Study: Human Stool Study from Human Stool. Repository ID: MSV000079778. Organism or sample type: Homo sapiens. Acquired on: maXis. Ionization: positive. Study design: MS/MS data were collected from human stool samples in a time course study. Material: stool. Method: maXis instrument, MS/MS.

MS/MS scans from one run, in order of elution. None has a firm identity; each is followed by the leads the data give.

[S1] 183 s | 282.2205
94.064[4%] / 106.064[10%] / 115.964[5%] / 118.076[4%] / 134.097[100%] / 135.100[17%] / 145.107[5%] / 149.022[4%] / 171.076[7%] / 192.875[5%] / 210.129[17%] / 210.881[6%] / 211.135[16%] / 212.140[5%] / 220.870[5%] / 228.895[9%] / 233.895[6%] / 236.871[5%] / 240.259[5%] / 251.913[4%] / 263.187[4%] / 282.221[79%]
Likely DBDPA, CC(C)(C)c1ccc(Nc2ccc(C(C)(C)C)cc2)cc1 or a close isomer (C20H27N, [M+H]+). Class: Benzene and substituted derivatives.
Peaks: 94.064 = C6H8N+; 106.064 = C7H8N+; 134.097 = C9H12N+; 210.129 = C15H16N+; 282.221 = C20H28N+ precursor
Ranked candidates for C20H27N [M+H]+: DBDPA, CC(C)(C)c1ccc(Nc2ccc(C(C)(C)C)cc2)cc1: 0.43; N-phenyl-4-(2,4,4-trimethylpentan-2-yl)aniline, CC(C)(C)CC(C)(C)c1ccc(Nc2ccccc2)cc1: 0.24; not listed: 0.33

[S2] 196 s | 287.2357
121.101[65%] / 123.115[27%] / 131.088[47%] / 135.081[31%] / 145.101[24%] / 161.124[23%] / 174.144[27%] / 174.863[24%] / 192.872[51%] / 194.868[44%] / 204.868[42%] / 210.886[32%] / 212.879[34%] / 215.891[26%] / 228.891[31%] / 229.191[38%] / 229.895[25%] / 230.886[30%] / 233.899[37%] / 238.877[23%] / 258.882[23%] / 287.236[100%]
Ion formula probably C20H31O+. Some main peaks are unassigned, so the spectrum may be mixed.

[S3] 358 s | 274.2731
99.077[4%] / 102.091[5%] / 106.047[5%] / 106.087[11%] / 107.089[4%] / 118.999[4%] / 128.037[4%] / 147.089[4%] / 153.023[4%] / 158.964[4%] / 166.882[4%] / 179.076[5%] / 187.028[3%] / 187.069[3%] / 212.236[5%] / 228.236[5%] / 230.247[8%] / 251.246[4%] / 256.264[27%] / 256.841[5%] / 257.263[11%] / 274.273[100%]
Ion formula probably C16H36NO2+.
